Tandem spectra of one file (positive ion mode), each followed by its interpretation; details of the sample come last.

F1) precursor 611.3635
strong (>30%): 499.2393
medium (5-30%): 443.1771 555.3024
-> Fragments: 555.3024 C36H44O3P+, 499.2393 C32H36O3P+, 443.1771 C28H28O3P+. Tentative composition C40H52O3P+. Likely class: Benzene and substituted derivatives. Confidence 0.66. RT = 16.6 min.
Candidates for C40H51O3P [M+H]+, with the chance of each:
- CC(C)(C)c1ccc(OP(Oc2ccc(-c3ccccc3)cc2)Oc2ccc(C(C)(C)C)cc2C(C)(C)C)c(C(C)(C)C)c1 (in silico), p=0.10
- not listed, p=0.90

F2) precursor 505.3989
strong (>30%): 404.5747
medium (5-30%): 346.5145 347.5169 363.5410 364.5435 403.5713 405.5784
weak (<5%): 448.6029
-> Tentative composition C30H53N2O4+. This scan alone may not settle the call. RT = 17.6 min

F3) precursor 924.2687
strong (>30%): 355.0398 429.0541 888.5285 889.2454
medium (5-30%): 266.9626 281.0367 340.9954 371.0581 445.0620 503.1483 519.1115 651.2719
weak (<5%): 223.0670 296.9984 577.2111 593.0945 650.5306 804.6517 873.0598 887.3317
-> Reads as siloxane background ion. This scan alone may not settle the call. Confidence 0.93. RT = 17.6 min

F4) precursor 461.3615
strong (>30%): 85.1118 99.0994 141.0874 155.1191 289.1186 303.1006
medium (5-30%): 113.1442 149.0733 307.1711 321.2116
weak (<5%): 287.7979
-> Composition C29H49O4+; not identified further. This scan alone may not settle the call. Much of the strong signal is not assigned to this ion. RT = 16.6 min

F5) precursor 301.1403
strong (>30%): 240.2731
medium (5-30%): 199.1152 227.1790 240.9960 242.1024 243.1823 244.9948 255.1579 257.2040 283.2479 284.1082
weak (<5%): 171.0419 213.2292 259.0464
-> Composition C16H22NaO4+; not identified further. Another ion of the same compound would help confirm this. RT = 17.0 min

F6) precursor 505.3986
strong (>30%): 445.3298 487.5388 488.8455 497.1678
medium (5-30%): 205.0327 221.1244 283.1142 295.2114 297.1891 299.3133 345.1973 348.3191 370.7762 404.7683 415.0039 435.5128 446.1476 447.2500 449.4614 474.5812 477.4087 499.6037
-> Tentative composition C30H53N2O4+. This scan alone may not settle the call. Much of the strong signal is not assigned to this ion. RT = 18.2 min

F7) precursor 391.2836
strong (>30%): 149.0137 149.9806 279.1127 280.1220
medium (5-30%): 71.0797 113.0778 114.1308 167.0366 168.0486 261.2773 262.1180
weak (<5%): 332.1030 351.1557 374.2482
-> Tentative composition C24H39O4+. This scan alone may not settle the call. Much of the strong signal is not assigned to this ion. RT = 17.1 min

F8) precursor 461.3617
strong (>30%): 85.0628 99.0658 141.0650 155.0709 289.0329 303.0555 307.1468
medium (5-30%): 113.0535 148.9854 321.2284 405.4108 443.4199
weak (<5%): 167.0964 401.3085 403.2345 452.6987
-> Composition C29H49O4+; not identified further. This scan alone may not settle the call. Much of the strong signal is not assigned to this ion. RT = 18.5 min

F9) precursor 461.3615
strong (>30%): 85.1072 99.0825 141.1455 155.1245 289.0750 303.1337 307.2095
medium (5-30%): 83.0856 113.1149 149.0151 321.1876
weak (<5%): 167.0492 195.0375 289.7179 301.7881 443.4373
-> Composition C29H49O4+; not identified further. This scan alone may not settle the call. Much of the strong signal is not assigned to this ion. RT = 17.3 min

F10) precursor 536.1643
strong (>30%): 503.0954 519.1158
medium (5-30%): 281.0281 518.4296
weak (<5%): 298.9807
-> Reads as siloxane background ion. This scan alone may not settle the call. Confidence 0.93. RT = 18.7 min

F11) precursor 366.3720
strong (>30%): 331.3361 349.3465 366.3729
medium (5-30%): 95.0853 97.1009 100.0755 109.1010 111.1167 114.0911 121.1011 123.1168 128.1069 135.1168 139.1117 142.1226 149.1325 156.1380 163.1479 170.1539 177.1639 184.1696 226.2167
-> Fragments: 349.3465 C24H45O+, 331.3361 C24H43+, 100.0755 C5H10NO+, 97.1009 C7H13+. A weak lead: FA 24:1 amide, C24H47NO, [M+H]+. Confidence 0.53. RT = 16.6 min

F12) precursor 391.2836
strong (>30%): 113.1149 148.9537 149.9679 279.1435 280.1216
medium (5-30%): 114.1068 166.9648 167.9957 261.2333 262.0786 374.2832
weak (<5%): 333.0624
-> Tentative composition C24H39O4+. This scan alone may not settle the call. Much of the strong signal is not assigned to this ion. RT = 17.9 min

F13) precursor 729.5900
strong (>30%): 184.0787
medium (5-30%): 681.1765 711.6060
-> Tentative composition C41H82N2O6P+. Much of the strong signal is not assigned to this ion. RT = 18.6 min

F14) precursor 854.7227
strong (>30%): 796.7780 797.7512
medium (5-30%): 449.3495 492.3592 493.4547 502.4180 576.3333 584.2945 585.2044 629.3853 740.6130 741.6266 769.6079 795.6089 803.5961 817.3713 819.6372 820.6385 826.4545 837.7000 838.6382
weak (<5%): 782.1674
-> Tentative composition C54H96NO6+. This scan alone may not settle the call. Much of the strong signal is not assigned to this ion. RT = 17.5 min

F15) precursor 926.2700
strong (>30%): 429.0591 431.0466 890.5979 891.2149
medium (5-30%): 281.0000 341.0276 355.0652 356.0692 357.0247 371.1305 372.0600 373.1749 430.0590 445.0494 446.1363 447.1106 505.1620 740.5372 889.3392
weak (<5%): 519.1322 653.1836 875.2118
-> Reads as siloxane background ion. This scan alone may not settle the call. Confidence 0.88. RT = 17.6 min

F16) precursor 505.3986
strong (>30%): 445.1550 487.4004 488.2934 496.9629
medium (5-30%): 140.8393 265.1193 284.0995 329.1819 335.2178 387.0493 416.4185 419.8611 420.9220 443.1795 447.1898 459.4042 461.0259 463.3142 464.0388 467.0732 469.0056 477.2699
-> Tentative composition C30H53N2O4+. This scan alone may not settle the call. Much of the strong signal is not assigned to this ion. RT = 17.3 min

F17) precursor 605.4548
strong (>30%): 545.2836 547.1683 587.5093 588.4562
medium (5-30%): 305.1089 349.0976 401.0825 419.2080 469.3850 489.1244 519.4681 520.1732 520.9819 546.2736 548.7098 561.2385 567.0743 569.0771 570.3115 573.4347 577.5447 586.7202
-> Tentative composition C40H61O4+. RT = 16.8 min

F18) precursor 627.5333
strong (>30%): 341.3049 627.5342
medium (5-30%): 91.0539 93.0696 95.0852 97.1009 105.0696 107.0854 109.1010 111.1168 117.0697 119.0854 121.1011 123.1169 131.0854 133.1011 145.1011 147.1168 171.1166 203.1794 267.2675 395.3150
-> Peaks explained: 341.3049 C21H41O3+, 203.1794 C15H23+, 133.1011 C10H13+, 119.0854 C9H11+, 109.1010 C8H13+, 95.0852 C7H11+. Tentative composition C41H71O4+. RT = 17.3 min

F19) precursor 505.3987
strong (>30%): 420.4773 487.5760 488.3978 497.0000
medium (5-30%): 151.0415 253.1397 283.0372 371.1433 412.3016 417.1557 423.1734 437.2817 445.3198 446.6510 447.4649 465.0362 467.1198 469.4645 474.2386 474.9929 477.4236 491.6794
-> Tentative composition C30H53N2O4+. This scan alone may not settle the call. Much of the strong signal is not assigned to this ion. RT = 16.7 min

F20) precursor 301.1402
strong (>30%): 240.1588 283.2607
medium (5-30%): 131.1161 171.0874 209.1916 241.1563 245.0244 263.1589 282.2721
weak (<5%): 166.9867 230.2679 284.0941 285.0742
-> Composition C16H22NaO4+; not identified further. Another ion of the same compound would help confirm this. RT = 17.7 min

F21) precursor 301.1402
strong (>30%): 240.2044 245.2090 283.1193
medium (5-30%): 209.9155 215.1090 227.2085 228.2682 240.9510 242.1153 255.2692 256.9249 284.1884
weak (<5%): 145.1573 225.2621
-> Composition C16H22NaO4+; not identified further. Another ion of the same compound would help confirm this. RT = 18.4 min

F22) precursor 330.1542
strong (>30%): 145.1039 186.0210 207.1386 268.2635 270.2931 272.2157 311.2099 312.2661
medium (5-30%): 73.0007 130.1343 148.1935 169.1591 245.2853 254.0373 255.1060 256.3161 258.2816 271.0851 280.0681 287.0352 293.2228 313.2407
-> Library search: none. No confident formula. Small ions: 169.1591 C11H21O+, 130.1343 C6H16N3+. RT = 17.9 min

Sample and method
MS platform: LTQ Velos ETD
Method: lipidomics LC-MS/MS positive mode
Run type: pooled QC
Dataset: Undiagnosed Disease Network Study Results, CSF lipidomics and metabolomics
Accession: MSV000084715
